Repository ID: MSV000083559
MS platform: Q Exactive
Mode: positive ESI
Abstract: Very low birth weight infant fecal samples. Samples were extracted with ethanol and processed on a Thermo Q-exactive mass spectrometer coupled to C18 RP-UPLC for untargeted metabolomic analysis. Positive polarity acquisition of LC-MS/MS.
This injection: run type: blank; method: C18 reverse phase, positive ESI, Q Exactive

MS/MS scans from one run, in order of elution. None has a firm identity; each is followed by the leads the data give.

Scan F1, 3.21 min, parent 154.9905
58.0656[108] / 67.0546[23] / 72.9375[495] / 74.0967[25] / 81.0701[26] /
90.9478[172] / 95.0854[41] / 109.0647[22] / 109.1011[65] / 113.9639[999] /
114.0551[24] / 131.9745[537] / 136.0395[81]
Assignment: Likely inorganic or metal-containing ion. Confidence 0.80.

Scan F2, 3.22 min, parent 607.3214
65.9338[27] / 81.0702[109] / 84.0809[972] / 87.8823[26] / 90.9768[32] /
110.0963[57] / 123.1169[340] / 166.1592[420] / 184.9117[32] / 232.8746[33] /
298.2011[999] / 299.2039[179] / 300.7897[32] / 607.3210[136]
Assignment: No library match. No formula scored well. Small ions: 166.1592 C11H20N+, 123.1169 C9H15+, 110.0963 C7H12N+, 84.0809 C5H10N+, 81.0702 C6H9+. Often a marker: 84.0809 (lysine or pipecolate immonium); isomers are possible.

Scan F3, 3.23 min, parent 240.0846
59.0496[41] (C3H7O+) / 73.0288[52] (C3H5O2+) / 86.0602[49] (C4H8NO+) / 87.0442[717] (C4H7O2+) / 88.0474[33] /
105.0337[77] (C7H5O+) / 158.0814[311] (C7H12NO3+ (loss of C2H3NaO2)) / 159.0845[27] / 163.0754[78] / 172.0971[999] (C8H14NO3+ (loss of CHNaO2)) /
173.1005[108] / 180.0633[33] / 240.0848[164] (C9H15NNaO5+ (precursor))
Assignment: C9H15NNaO5+; most likely C9H15NO5 as [M+Na]+. No structure assigned. This ion alone may not settle the call. Confidence 0.77.

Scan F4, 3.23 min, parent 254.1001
57.0704[32] / 83.0492[40] (C5H7O+) / 86.0600[29] / 87.0442[605] (C4H7O2+) / 95.0853[29] /
101.0599[106] (C5H9O2+) / 109.1012[43] (C8H13+) / 158.0813[27] / 172.0970[999] (C8H14NO3+ (loss of C2H3NaO2)) / 173.1005[88] /
186.1126[146] (C9H16NO3+ (loss of CHNaO2)) / 194.0792[74] (C8H13NNaO3+ (loss of C2H4O2)) / 195.1381[214] / 254.1001[147] (C10H17NNaO5+ (precursor))
Assignment: Tentatively 2-[acetyl(2-acetyloxyethyl)amino]ethyl acetate, CC(=O)OCCN(CCOC(C)=O)C(C)=O (C10H17NO5, [M+Na]+). Class: Carboxylic acids and derivatives. Confidence 0.63.
Possible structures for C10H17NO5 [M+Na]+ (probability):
2-[acetyl(2-acetyloxyethyl)amino]ethyl acetate, CC(=O)OCCN(CCOC(C)=O)C(C)=O: 0.63
none of these: 0.37

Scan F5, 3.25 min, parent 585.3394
81.0701[126] (C6H9+) / 84.0446[31] / 84.0810[82] (C5H10N+) / 99.0442[58] (C5H7O2+) / 102.0915[74] (C5H12NO+) /
115.0392[65] (C5H7O3+) / 123.1170[335] (C9H15+) / 159.0655[238] (C7H11O4+) / 202.1074[102] (C9H16NO4+) / 216.1235[999] (C10H18NO4+) /
217.1270[90] / 324.2169[47] (C18H30NO4+) / 371.2181[116] (C18H31N2O6+) / 585.3403[107] (C29H49N2O10+ (precursor))
Assignment: Ion formula probably C29H49N2O10+. Confidence 0.58.

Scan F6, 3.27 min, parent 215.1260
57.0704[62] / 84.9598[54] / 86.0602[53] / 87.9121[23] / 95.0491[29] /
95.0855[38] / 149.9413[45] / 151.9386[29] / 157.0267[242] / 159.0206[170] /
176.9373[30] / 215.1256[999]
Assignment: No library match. No formula scored well. Small ions: 95.0855 C7H11+, 57.0704 C4H9+.

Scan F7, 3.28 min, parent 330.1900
56.0500[407] (C3H6N+) / 58.0656[149] (C3H8N+) / 80.9481[148] / 81.0701[649] (C6H9+) / 83.0492[86] (C5H7O+) /
97.1014[85] (C7H13+) / 109.1012[87] (C8H13+) / 116.0705[309] (C5H10NO2+) / 121.1013[113] (C9H13+) / 123.1169[514] (C9H15+) /
124.0867[107] / 138.1279[999] (C9H16N+) / 195.1378[397] (C12H19O2+) / 270.1699[516] (C14H24NO4+ (loss of C2H4O2))
Assignment: C16H28NO6+; most likely C16H27NO6 as [M+H]+. No structure assigned. Confidence 0.81.

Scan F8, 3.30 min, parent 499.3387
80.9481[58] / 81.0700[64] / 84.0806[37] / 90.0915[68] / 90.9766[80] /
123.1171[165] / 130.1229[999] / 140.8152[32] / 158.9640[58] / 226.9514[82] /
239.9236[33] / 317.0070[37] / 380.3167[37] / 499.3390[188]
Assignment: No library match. Candidate ion formulas, none certain: C26H47N2O7+, score 0.24. Small ions: 123.1171 C9H15+, 90.0915 C4H12NO+, 81.0700 C6H9+.

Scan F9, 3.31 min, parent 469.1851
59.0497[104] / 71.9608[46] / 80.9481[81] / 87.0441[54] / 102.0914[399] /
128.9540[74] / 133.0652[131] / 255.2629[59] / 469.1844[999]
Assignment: Ion formula probably C24H30NaO8+. This ion alone may not settle the call.

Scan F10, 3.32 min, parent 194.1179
58.0656[155] (C3H8N+) / 59.0497[19] / 89.0599[13] / 107.0492[16] / 135.0442[480] (C8H7O2+ (loss of C3H9N)) /
136.0475[44] / 138.0660[22] / 194.1178[999] (C11H16NO2+ (precursor))
Assignment: [M]+ of C11H16NO2; a weak lead is (4-carboxyphenyl)methyl-trimethylazanium, C[N+](C)(C)Cc1ccc(C(=O)O)cc1 or something close to it. Confidence 0.52.
Possible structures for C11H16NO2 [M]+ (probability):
(4-carboxyphenyl)methyl-trimethylazanium, C[N+](C)(C)Cc1ccc(C(=O)O)cc1: 0.40
(3-carboxyphenyl)methyl-trimethylazanium, C[N+](C)(C)Cc1cccc(C(=O)O)c1: 0.06
none of these: 0.54

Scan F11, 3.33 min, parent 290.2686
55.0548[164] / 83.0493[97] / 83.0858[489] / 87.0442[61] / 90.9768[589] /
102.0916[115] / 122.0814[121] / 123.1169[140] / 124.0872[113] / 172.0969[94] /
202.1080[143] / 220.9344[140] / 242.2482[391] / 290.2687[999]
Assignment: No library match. No formula scored well. Small ions: 122.0814 C4H12NO3+, 102.0916 C5H12NO+, 87.0442 C4H7O2+, 83.0858 C6H11+, 55.0548 C4H7+.

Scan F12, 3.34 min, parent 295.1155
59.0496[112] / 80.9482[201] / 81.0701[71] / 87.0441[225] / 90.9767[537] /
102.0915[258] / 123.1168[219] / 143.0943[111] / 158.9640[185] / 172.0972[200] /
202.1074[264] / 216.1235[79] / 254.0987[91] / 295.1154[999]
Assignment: Ion formula probably C11H15N6O4+. This spectrum alone may not be enough to confirm it.

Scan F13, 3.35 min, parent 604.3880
64.9779[44] / 68.9556[40] / 87.0442[447] (C4H7O2+) / 121.0647[148] (C8H9O+) / 128.9536[41] /
163.0760[67] (C10H11O2+) / 177.1278[999] (C12H17O+) / 178.1309[61] / 180.2295[37] / 184.8442[35] /
207.1018[663] (C12H15O3+) / 263.1637[583] (C16H23O3+) / 264.1652[63] / 438.1435[44]
Assignment: [M+NH4]+ of C34H50O8, probably Cc1cc(CCC(=O)OCCOCCOCCOC(=O)CCc2cc(C)c(O)c(C(C)(C)C)c2)cc(C(C)(C)C)c1O. Class: Benzene and substituted derivatives. Confidence 0.85.
Possible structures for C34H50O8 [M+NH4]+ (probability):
Cc1cc(CCC(=O)OCCOCCOCCOC(=O)CCc2cc(C)c(O)c(C(C)(C)C)c2)cc(C(C)(C)C)c1O: 0.85
none of these: 0.15

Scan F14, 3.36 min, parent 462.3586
62.0605[60] (C2H8NO+) / 80.9482[62] / 85.0650[55] (C5H9O+) / 102.0914[111] (C5H12NO+) / 133.0648[346] (C9H9O+) /
211.0196[52] / 219.1746[205] (C15H23O+) / 225.1382[52] / 286.8996[63] / 362.2681[511] (C22H36NO3+) /
363.2725[72] / 436.5144[62] / 462.3580[999] (C28H48NO4+ (precursor))
Assignment: C28H48NO4+; most likely C28H47NO4 as [M+H]+. No structure assigned. Confidence 0.85.
Possible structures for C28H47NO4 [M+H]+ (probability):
CCCCc1cc(CCC(=O)OCCN2C(C)(C)CC(O)CC2(C)C)cc(CCCC)c1O: 0.21
CC(C)(C)c1cc(CCC(=O)OCCN2C(C)(C)CC(O)CC2(C)C)cc(C(C)(C)C)c1O (in silico): 0.09
CC(C)(C)c1cc(CCC(=O)OC2CC(C)(C)N(CCO)C(C)(C)C2)cc(C(C)(C)C)c1O: 0.08
none of these: 0.62

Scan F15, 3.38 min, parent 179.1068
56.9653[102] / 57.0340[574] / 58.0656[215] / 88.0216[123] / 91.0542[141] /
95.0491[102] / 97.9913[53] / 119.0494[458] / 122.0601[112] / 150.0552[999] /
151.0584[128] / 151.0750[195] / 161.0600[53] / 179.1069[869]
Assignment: C11H15O2+; most likely C11H14O2 as [M+H]+. No structure assigned.
